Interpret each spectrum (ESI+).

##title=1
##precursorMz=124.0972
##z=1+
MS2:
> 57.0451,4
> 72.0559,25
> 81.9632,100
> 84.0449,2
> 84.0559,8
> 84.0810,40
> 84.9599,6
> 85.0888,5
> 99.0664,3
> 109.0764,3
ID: Unassigned. Elutes at 7.6 min.

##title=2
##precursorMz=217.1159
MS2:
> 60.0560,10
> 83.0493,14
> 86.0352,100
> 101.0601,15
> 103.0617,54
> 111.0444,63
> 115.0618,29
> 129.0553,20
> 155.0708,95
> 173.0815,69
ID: Not annotated. Elutes at 7.6 min.

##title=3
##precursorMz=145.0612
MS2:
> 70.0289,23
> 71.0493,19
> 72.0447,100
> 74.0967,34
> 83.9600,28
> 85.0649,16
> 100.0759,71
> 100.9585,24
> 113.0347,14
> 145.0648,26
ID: Tentative composition C5H9N2O3+. A better scan would help confirm this. Elutes at 7.6 min.

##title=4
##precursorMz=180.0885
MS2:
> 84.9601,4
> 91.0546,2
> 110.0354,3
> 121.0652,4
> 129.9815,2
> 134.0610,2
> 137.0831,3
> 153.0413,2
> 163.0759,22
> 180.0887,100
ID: Tentative composition C7H10N5O+. This spectrum alone may not be enough to confirm it. Elutes at 7.6 min.

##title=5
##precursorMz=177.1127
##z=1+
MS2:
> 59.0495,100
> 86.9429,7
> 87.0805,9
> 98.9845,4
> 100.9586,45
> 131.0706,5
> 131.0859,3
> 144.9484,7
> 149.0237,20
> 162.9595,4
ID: Ion C8H17O4+, likely [M+H]+ of C8H16O4; structure open. A better scan would help confirm this. Elutes at 7.6 min.
Peaks: 59.0495: C3H7O+ | 87.0805: C5H11O+ | 131.0706: C6H11O3+

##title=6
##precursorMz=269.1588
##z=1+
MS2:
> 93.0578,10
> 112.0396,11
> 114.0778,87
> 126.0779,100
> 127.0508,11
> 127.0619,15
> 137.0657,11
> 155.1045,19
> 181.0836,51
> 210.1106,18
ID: No annotation. Elutes at 7.6 min.

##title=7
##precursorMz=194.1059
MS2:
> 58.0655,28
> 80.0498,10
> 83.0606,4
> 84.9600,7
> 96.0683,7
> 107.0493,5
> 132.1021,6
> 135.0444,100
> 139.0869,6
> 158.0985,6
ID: Low-mass fragments fit 139.0869 C7H11N2O+, 58.0655 C3H8N+. Elutes at 7.6 min.

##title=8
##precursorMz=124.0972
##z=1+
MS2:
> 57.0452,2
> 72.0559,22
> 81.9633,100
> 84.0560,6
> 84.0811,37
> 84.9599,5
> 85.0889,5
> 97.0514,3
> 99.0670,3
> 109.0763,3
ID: Unknown. Elutes at 7.6 min.

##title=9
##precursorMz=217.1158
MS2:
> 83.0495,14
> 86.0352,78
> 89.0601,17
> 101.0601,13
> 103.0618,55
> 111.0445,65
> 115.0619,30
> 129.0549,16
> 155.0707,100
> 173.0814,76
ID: Low-mass fragments fit 89.0601 C4H9O2+. Possible markers: 89.0601 (polyethylene glycol unit). Elutes at 7.6 min.

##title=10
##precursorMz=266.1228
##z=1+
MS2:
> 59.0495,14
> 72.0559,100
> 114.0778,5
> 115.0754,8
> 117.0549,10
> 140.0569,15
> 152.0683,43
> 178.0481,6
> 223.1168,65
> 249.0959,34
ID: Mass differences fit NH3 to 249.0959, HNCO to 223.1168. Low-mass fragments fit 117.0549 C5H9O3+, 115.0754 C6H11O2+, 72.0559 C2H6N3+, 59.0495 C3H7O+. Ranked ion formulas (unconfirmed): C9H17N5NaO3+ (81% of fragment height). Elutes at 7.6 min.

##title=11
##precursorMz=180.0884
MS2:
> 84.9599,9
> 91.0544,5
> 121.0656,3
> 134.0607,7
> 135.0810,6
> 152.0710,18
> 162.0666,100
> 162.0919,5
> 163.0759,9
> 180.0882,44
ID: Tentative composition C7H10N5O+. This spectrum alone may not be enough to confirm it. Elutes at 7.6 min.

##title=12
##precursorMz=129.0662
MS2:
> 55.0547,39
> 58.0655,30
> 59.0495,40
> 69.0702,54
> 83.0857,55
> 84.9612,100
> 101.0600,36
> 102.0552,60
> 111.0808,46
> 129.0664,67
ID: The ion is C5H9N2O2+. Elutes at 7.6 min.

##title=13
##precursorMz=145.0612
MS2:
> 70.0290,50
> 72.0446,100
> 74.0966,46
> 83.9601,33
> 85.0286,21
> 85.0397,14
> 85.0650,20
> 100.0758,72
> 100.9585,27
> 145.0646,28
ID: Tentative composition C5H9N2O3+. This spectrum alone may not be enough to confirm it. Elutes at 7.6 min.

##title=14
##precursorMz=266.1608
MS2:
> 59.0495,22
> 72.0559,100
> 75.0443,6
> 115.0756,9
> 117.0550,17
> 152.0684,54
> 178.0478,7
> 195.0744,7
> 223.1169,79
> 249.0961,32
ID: The ion is C11H24NO6+. A better scan would help confirm this. Elutes at 7.7 min.

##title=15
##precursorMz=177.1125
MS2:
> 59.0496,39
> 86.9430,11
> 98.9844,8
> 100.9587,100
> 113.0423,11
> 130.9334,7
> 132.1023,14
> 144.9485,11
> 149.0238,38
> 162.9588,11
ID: The ion is C8H17O4+. A better scan would help confirm this. Some main peaks are unassigned, so the spectrum may be mixed. Elutes at 7.7 min.

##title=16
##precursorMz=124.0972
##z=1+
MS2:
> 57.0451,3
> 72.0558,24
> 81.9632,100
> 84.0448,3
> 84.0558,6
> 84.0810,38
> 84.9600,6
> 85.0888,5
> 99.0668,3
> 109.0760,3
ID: No confident match or formula. Elutes at 7.7 min.

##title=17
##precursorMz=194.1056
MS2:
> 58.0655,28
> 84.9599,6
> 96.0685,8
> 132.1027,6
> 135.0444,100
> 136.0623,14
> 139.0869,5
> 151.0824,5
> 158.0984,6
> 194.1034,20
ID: Low-mass fragments fit 139.0869 C7H11N2O+, 136.0623 C5H6N5+, 58.0655 C3H8N+. Elutes at 7.7 min.

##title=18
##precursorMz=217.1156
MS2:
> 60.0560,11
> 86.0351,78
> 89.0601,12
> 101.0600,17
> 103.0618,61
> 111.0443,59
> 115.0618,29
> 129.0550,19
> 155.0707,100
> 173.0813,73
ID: Low-mass fragments fit 89.0601 C4H9O2+. Elutes at 7.7 min.

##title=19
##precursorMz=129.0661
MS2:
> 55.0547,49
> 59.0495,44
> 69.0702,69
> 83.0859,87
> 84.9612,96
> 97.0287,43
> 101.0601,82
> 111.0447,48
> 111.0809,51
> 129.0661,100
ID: The ion is C5H9N2O2+. Elutes at 7.7 min.

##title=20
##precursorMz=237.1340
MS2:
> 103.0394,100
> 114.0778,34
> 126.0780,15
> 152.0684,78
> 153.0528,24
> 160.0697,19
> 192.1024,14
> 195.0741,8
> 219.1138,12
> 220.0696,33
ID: Ion C10H21O6+, likely [M+H]+ of C10H20O6; structure open. A better scan would help confirm this. Elutes at 7.7 min.
Peaks: 103.0394: C4H7O3+

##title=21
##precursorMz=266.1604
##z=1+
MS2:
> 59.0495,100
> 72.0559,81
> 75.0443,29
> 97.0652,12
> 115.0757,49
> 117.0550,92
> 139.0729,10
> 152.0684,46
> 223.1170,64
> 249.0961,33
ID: Ion C11H24NO6+, likely [M+NH4]+ of C11H20O6; structure open. A better scan would help confirm this. Elutes at 7.7 min.
Peaks: 59.0495: C3H7O+ | 75.0443: C3H7O2+ | 97.0652: C6H9O+ | 115.0757: C6H11O2+ | 117.0550: C5H9O3+

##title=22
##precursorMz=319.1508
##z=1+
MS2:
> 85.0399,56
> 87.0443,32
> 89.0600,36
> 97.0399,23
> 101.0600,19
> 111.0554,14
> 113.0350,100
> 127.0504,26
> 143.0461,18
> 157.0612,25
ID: Ion C13H23N2O7+, likely [M+H]+ of C13H22N2O7; structure open. Elutes at 7.7 min.
Peaks: 85.0399: C3H5N2O+ | 87.0443: C4H7O2+ | 89.0600: C4H9O2+ | 97.0399: C4H5N2O+ | 101.0600: C5H9O2+ | 111.0554: C5H7N2O+ | 113.0350: C4H5N2O2+ | 127.0504: C5H7N2O2+ | 143.0461: C5H7N2O3+ | 157.0612: C6H9N2O3+

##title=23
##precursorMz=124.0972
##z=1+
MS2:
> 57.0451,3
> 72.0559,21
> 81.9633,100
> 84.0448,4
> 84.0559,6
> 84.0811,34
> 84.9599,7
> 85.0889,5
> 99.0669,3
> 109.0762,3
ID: Unknown. Elutes at 7.7 min.

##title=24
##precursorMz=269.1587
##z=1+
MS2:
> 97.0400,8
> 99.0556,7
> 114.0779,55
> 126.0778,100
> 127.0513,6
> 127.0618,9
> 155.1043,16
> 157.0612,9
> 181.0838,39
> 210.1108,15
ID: Low-mass fragments fit 99.0556 C4H7N2O+. Elutes at 7.7 min.

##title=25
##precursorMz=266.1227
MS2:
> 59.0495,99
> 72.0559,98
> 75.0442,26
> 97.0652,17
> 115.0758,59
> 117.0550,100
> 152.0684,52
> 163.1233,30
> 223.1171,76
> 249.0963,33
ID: Mass differences fit NH3 to 249.0963, HNCO to 223.1171. Low-mass fragments fit 117.0550 C5H9O3+, 115.0758 C6H11O2+, 97.0652 C6H9O+, 75.0442 C3H7O2+, 72.0559 C2H6N3+, 59.0495 C3H7O+. Elutes at 7.7 min.

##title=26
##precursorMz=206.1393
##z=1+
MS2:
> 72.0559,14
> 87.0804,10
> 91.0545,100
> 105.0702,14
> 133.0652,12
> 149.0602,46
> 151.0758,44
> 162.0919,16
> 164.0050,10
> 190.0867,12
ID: Tentative composition C9H20NO4+. Another ion of the same compound would help confirm this. Elutes at 7.8 min.

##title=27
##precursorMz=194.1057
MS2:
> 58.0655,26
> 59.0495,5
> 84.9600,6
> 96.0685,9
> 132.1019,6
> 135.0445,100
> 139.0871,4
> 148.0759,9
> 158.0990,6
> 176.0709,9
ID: Low-mass fragments fit 148.0759 C9H10NO+, 59.0495 C3H7O+, 58.0655 C3H8N+. Elutes at 7.8 min.

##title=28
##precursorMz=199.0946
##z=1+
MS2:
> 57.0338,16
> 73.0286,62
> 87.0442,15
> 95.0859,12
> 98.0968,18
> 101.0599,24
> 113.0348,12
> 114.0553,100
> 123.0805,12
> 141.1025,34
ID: Low-mass fragments fit 141.1025 C7H13N2O+, 123.0805 C8H11O+, 101.0599 C5H9O2+, 87.0442 C4H7O2+, 73.0286 C3H5O2+, 57.0338 C3H5O+. Elutes at 7.8 min.

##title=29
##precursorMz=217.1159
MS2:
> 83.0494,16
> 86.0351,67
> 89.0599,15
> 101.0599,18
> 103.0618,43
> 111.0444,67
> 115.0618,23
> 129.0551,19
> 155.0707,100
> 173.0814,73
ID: Low-mass fragments fit 89.0599 C4H9O2+. Possible markers: 89.0599 (polyethylene glycol unit). Elutes at 7.8 min.

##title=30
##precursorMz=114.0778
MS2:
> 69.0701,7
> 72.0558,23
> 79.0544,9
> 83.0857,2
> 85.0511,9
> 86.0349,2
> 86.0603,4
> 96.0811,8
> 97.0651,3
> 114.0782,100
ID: Ion C3H8N5+, likely [M+H]+ of C3H7N5; structure open. Elutes at 7.8 min.

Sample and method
Acquired on: Q Exactive
Preparation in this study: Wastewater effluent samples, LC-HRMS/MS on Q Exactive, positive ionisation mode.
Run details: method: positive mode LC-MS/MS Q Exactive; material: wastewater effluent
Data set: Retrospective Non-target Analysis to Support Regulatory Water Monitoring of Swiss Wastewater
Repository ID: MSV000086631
